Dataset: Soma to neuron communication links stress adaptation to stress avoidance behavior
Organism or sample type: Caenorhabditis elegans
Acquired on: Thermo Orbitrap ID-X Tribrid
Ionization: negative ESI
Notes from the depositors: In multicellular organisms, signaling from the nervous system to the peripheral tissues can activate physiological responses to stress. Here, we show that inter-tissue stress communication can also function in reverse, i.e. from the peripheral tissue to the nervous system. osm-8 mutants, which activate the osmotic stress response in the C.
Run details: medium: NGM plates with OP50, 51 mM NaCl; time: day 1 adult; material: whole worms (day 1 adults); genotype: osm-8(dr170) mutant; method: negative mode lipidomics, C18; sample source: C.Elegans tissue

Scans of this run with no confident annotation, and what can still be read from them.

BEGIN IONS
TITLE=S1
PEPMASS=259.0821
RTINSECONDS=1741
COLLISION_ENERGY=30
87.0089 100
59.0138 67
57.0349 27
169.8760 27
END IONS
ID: Likely formula C11H16O7 ([M-H]-, ion C11H15O7-). The spectrum may be mixed.
Ranked candidates for C11H16O7 [M-H]-: CC(=O)C1(O)OC(C)C(O)(C(C)=O)C1(O)C(C)=O, p=0.26; CC(=O)OC1C(C)OC(O)(C(C)=O)C1(O)C(C)=O, p=0.15; CC(C)=CCOC(=O)CC(O)(CC(=O)O)C(=O)O, p=0.11; none of these, p=0.48
Assigned peaks: 87.0089: C3H3O3-; 59.0138: C2H3O2-; 57.0349: C3H5O-

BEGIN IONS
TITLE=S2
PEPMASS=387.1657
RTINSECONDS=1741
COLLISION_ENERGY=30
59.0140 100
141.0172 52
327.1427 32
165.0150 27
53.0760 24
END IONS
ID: Ion formula probably C18H27O9-. The spectrum may be mixed.

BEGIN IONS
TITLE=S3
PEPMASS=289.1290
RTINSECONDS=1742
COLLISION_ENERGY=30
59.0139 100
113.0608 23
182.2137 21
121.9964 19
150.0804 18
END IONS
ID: Ion formula probably C13H21O7-.
Assigned peaks: 113.0608: C6H9O2-; 59.0139: C2H3O2-
